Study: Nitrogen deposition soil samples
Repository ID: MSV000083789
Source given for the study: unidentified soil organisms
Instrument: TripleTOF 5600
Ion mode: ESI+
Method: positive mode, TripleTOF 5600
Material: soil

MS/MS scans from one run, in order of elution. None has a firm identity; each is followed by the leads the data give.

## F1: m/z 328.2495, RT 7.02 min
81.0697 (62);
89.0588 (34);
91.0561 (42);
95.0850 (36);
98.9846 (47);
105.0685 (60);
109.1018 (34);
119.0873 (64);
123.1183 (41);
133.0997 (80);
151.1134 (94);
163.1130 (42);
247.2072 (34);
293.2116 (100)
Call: Ion formula probably C18H34NO4+. A better scan would help confirm this.

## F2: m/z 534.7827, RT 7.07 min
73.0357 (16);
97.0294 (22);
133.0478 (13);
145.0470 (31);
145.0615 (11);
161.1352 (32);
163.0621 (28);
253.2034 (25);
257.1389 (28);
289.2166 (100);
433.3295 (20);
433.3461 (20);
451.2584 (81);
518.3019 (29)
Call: Fragments with one fitting formula: 97.0294 C5H5O2+.

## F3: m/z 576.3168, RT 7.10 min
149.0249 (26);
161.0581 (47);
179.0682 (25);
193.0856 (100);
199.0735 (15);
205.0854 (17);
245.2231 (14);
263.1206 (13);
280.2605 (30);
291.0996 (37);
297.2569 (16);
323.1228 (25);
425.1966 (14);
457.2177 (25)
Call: Ion formula probably C31H46NO9+. Another ion of the same compound would help confirm this.
